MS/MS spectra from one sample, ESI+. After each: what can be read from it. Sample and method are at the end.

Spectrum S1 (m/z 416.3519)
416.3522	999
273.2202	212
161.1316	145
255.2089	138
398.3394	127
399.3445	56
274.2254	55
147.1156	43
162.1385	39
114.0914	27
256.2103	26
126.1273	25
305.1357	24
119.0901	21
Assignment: Ion formula probably C27H46NO2+. The call may need more than this one scan. Estimated probability 0.65. Retention 4.6 min.
Peak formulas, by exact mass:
  114.0914 C6H12NO+
  126.1273 C8H16N+
  161.1316 C12H17+
  273.2202 C19H29O+
  398.3394 C27H44NO+ loss of H2O
  416.3522 C27H46NO2+ (precursor)
Structure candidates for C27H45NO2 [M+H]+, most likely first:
  Tomatidine, CC1CCC2(NC1)OC1CC3C4CCC5CC(O)CCC5(C)C4CCC3(C)C1C2C, p=0.34
  Teinemine, CC1CCC(C(C)C2C(O)CC3C4CC=C5CC(O)CCC5(C)C4CCC32C)NC1, p=0.03
  something else, p=0.63

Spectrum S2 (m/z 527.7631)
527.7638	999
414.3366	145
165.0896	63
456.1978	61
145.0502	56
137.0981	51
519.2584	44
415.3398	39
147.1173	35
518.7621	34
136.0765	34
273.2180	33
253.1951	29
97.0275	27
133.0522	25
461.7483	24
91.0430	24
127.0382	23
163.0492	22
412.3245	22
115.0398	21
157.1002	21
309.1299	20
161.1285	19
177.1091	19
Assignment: By mass alone: 161.1285 C7H17N2O2+, 147.1173 C11H15+, 136.0765 C8H10NO+, 115.0398 C5H7O3+. Retention 4.5 min.

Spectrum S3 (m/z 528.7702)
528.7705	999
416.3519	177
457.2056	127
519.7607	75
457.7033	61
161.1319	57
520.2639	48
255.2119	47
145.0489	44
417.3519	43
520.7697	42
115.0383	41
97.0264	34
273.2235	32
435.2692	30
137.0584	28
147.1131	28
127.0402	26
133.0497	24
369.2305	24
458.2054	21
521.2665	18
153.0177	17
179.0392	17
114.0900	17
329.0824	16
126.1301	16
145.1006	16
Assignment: By mass alone: 161.1319 C12H17+, 145.1006 C11H13+, 115.0383 C5H7O3+. Retention 4.3 min.

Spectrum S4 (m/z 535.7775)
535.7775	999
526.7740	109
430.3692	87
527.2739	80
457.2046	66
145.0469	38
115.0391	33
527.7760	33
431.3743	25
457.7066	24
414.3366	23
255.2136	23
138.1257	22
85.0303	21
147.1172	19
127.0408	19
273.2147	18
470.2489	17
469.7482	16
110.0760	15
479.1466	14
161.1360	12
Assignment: By mass alone: 147.1172 C11H15+, 115.0391 C5H7O3+. Retention 4.7 min.

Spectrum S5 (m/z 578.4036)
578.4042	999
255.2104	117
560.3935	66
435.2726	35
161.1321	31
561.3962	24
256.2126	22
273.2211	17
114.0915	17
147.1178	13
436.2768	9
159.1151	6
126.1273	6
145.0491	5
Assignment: Likely CC1CCC2(NC1)OC1CC3C4CCC5CC(OC6OC(CO)C(O)C(O)C6O)CCC5(C)C4CCC3(C)C1C2C or a close isomer (C33H55NO7, [M+H]+). Estimated probability 0.71. Retention 4.5 min.
Peak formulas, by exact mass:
  114.0915 C6H12NO+
  126.1273 C8H16N+
  145.0491 C6H9O4+
  147.1178 C11H15+
  161.1321 C12H17+
  255.2104 C19H27+
  273.2211 C19H29O+
  435.2726 C25H39O6+
  560.3935 C33H54NO6+ loss of H2O
  578.4042 C33H56NO7+ (precursor)
Structure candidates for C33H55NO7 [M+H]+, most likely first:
  CC1CCC2(NC1)OC1CC3C4CCC5CC(OC6OC(CO)C(O)C(O)C6O)CCC5(C)C4CCC3(C)C1C2C, p=0.71
  something else, p=0.29

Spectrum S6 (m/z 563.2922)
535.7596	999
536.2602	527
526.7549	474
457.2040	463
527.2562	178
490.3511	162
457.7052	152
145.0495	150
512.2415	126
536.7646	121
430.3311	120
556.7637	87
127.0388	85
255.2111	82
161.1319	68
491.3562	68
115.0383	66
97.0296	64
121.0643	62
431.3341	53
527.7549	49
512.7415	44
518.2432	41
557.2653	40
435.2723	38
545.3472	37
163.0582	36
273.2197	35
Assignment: By mass alone: 161.1319 C12H17+, 115.0383 C5H7O3+. Retention 4.2 min.

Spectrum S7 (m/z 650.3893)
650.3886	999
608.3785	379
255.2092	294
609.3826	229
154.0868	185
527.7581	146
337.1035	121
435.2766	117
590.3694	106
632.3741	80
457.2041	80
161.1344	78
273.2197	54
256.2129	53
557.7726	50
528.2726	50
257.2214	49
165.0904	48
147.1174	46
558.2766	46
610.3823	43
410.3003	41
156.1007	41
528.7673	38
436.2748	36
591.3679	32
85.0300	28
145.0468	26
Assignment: Mass differences fit C2H2O to 608.3785, C2H4O2 to 590.3694. By mass alone: 154.0868 C8H12NO2+, 147.1174 C11H15+. Retention 4.5 min.

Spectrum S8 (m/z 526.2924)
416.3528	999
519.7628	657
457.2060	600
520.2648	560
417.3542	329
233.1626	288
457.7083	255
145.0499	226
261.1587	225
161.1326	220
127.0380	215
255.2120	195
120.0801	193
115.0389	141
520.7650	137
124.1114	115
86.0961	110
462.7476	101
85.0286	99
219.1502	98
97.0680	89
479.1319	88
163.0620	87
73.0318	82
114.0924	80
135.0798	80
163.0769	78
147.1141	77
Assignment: By mass alone: 161.1326 C12H17+, 124.1114 C8H14N+, 120.0801 C8H10N+, 115.0389 C5H7O3+, 86.0961 C5H12N+, 85.0286 C4H5O2+. Retention 4.6 min.

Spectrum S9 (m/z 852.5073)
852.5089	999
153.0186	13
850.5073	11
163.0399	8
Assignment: Ion formula probably C45H74NO14+. Retention 4.6 min.

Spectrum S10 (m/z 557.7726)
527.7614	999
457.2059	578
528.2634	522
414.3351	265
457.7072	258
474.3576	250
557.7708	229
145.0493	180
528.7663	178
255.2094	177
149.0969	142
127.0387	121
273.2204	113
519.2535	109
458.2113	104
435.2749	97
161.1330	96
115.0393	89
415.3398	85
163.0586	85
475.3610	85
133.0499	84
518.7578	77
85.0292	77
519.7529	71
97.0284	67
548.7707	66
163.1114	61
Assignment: Mass differences fit CH2O to 527.7614. By mass alone: 161.1330 C12H17+, 149.0969 C10H13O+, 115.0393 C5H7O3+, 85.0292 C4H5O2+. Retention 4.3 min.

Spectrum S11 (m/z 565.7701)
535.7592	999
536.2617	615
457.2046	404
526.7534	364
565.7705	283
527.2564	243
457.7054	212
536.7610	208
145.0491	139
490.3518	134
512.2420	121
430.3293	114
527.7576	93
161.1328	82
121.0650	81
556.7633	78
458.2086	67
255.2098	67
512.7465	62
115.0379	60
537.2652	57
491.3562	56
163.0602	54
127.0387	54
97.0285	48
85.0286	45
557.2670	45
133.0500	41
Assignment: Mass differences fit CH2O to 535.7592. By mass alone: 161.1328 C12H17+, 121.0650 C8H9O+. Retention 4.2 min.

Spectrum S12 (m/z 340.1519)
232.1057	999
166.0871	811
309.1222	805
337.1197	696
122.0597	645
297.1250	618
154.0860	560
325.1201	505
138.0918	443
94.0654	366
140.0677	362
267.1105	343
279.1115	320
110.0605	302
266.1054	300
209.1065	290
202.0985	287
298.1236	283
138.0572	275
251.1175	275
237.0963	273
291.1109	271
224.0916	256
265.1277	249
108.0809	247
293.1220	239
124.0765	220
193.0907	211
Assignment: By mass alone: 166.0871 C9H12NO2+, 138.0918 C8H12NO+, 124.0765 C7H10NO+, 110.0605 C6H8NO+, 108.0809 C7H10N+, 94.0654 C6H8N+. Retention 4.4 min.

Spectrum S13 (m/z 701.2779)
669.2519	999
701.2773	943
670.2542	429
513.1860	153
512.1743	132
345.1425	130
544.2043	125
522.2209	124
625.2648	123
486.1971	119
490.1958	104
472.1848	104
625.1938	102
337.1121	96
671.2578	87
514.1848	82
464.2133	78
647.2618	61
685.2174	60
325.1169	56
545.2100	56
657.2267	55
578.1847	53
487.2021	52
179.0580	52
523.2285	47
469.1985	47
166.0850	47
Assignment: [M+Na]+ of C35H42N4O10; best candidate, uncertain: Hv-NCC-1, COC(=O)C1C(=O)c2c([nH]c(Cc3[nH]c(C=O)c(C)c3CCO)c2C)C1c1[nH]c(CC2NC(=O)C(C(O)CO)=C2C)c(C)c1CCC(=O)O. Likely class: Tetrapyrroles and derivatives. Estimated probability 0.70. Retention 4.4 min.
Peak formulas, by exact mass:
  179.0580 C10H8N2Na+
  512.1743 C24H29N2NaO9+•
  544.2043 C28H31N3NaO7+
  647.2618 C35H39N2O10+ loss of H3N2Na
  669.2519 C34H38N4NaO9+ loss of CH4O
  701.2773 C35H42N4NaO10+ (precursor)
Structure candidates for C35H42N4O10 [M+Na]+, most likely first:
  Hv-NCC-1, COC(=O)C1C(=O)c2c([nH]c(Cc3[nH]c(C=O)c(C)c3CCO)c2C)C1c1[nH]c(CC2NC(=O)C(C(O)CO)=C2C)c(C)c1CCC(=O)O, p=0.70
  something else, p=0.30

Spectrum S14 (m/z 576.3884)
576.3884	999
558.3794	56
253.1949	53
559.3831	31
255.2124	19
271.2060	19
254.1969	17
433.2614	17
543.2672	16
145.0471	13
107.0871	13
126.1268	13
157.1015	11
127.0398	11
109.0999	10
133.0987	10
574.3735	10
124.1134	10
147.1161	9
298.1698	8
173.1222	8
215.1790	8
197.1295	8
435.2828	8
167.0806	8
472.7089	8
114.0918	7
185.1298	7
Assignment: Ion formula probably C33H54NO7+. The call may need more than this one scan. Retention 4.5 min.

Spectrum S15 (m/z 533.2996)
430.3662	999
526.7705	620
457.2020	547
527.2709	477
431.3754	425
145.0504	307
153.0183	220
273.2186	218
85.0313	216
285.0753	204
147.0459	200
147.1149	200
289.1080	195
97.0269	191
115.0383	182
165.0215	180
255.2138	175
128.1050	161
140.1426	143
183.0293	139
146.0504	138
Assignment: By mass alone: 140.1426 C9H18N+, 115.0383 C5H7O3+. Retention 4.7 min.

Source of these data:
Source given for the study: food metagenome
MS platform: maXis
Preparation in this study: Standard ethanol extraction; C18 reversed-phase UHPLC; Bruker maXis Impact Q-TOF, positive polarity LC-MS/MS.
Study design: Global FoodOmics survey of metabolites in many fruits and vegetables, extracted with ethanol. Each run is a different food item, with no experimental treatment groups, plus blanks and a standard mix.
Treatment: raw
Material: tomato
Extract: ethanol
Method: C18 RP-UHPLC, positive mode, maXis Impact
Project: GFOP - Food - Plate12 fruit vegetable
